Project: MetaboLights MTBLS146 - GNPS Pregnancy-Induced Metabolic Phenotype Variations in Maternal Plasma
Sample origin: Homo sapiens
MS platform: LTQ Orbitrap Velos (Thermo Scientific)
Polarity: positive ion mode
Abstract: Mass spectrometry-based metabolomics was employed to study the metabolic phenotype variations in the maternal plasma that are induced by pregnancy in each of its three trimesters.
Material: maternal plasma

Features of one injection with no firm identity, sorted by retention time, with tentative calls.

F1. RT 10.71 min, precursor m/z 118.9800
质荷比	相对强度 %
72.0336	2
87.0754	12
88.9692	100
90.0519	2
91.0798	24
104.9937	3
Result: Reads as inorganic or metal-containing ion. A better scan would help confirm this. Estimated probability 0.78.

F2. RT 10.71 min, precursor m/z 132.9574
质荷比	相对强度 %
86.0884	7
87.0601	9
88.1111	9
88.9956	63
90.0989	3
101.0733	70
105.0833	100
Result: Reads as inorganic or metal-containing ion. A better scan would help confirm this. Estimated probability 0.57.

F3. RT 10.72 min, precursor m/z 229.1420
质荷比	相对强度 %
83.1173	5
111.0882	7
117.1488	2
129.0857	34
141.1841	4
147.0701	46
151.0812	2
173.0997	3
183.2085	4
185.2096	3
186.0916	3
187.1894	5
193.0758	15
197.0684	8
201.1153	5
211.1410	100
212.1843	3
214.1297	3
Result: Best ion formula, uncertain: C12H21O4+. A better scan would help confirm this. Some main peaks are unassigned, so the spectrum may be mixed.

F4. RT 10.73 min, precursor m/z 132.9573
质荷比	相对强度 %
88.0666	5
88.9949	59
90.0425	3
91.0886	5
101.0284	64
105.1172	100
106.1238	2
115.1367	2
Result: Reads as inorganic or metal-containing ion. A better scan would help confirm this. Estimated probability 0.61.

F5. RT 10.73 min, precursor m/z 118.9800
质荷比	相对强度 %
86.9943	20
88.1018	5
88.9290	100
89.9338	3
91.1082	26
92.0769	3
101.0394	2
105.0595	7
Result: Reads as inorganic or metal-containing ion. A better scan would help confirm this. Estimated probability 0.78.

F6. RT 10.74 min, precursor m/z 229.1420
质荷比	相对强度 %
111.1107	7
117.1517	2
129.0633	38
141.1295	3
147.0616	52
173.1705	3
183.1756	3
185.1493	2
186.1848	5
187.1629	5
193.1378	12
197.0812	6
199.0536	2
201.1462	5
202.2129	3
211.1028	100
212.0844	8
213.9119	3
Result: The ion is C12H21O4+. A better scan would help confirm this. Some main peaks are unassigned, so the spectrum may be mixed.

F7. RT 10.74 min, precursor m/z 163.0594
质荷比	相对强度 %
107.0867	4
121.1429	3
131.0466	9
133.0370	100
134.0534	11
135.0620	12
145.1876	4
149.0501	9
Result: Best ion formula, uncertain: C6H11O5+. A better scan would help confirm this. Some main peaks are unassigned, so the spectrum may be mixed.

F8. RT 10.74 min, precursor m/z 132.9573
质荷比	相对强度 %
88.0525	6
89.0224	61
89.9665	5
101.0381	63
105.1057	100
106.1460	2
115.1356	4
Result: Reads as inorganic or metal-containing ion. A better scan would help confirm this. Estimated probability 0.53.

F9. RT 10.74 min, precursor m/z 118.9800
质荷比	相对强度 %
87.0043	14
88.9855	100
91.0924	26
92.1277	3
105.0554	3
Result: Reads as inorganic or metal-containing ion. A better scan would help confirm this. Estimated probability 0.78.

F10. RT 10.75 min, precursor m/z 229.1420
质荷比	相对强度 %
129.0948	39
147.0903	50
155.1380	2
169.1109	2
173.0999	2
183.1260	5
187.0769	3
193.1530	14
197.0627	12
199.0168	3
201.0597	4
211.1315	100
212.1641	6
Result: Best ion formula, uncertain: C12H21O4+. Some main peaks are unassigned, so the spectrum may be mixed.

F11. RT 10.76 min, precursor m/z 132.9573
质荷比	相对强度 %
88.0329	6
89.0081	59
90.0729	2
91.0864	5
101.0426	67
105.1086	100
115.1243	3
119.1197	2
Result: Reads as inorganic or metal-containing ion. A better scan would help confirm this. Estimated probability 0.55.

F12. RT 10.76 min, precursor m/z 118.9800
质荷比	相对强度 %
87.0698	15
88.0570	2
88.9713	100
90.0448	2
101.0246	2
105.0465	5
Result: Reads as inorganic or metal-containing ion. A better scan would help confirm this. Estimated probability 0.78.

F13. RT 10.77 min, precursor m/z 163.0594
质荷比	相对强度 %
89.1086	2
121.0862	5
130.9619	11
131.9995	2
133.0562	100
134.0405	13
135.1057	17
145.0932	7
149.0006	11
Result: Best ion formula, uncertain: C6H11O5+. A better scan would help confirm this. Some main peaks are unassigned, so the spectrum may be mixed.

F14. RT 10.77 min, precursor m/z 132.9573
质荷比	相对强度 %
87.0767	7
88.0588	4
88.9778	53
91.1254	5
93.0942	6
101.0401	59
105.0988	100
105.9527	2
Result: Reads as inorganic or metal-containing ion. A better scan would help confirm this. Estimated probability 0.57.

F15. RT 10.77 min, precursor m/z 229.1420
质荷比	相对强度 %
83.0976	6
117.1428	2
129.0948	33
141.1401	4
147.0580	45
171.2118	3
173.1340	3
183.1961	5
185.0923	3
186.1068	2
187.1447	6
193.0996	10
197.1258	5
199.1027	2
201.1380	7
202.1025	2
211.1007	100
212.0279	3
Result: The ion is C12H21O4+. A better scan would help confirm this. Some main peaks are unassigned, so the spectrum may be mixed.

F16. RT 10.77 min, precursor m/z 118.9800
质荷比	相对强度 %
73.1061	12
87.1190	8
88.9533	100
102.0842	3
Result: Reads as inorganic or metal-containing ion. A better scan would help confirm this. Estimated probability 0.78.

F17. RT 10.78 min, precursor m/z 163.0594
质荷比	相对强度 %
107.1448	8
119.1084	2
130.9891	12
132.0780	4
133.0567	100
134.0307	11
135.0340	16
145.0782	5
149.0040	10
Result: Best ion formula, uncertain: C6H11O5+. A better scan would help confirm this. Some main peaks are unassigned, so the spectrum may be mixed.

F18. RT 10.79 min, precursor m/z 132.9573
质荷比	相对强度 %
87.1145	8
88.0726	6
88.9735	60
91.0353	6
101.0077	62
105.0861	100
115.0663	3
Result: Reads as inorganic or metal-containing ion. A better scan would help confirm this. Estimated probability 0.75.

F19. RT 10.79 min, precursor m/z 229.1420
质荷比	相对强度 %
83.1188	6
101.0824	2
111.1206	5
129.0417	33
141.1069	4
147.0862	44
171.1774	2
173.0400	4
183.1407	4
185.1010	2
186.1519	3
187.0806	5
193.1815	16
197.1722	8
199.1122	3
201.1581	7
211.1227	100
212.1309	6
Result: Best ion formula, uncertain: C12H21O4+. A better scan would help confirm this. Some main peaks are unassigned, so the spectrum may be mixed.

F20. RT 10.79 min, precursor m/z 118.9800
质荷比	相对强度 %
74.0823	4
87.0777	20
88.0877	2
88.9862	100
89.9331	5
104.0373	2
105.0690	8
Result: Reads as inorganic or metal-containing ion. A better scan would help confirm this. Estimated probability 0.78.

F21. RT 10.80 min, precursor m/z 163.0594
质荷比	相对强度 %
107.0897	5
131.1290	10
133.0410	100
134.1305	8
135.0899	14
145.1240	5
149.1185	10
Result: Best ion formula, uncertain: C6H11O5+. A better scan would help confirm this. Some main peaks are unassigned, so the spectrum may be mixed.

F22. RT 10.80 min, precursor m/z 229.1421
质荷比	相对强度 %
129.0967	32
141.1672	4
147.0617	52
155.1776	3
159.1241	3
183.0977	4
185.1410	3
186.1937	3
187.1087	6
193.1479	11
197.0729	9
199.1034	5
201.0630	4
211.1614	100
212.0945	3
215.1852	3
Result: The ion is C12H21O4+. A better scan would help confirm this. Some main peaks are unassigned, so the spectrum may be mixed.

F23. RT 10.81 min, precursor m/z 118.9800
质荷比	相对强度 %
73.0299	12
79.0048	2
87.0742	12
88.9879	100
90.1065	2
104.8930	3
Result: Reads as inorganic or metal-containing ion. A better scan would help confirm this. Estimated probability 0.78.

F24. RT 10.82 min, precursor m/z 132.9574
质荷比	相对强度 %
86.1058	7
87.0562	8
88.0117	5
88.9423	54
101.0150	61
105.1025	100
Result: Reads as inorganic or metal-containing ion. A better scan would help confirm this. Estimated probability 0.64.

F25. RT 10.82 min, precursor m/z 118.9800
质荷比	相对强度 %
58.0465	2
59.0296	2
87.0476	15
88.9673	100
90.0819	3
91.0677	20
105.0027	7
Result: Reads as inorganic or metal-containing ion. A better scan would help confirm this. Estimated probability 0.78.
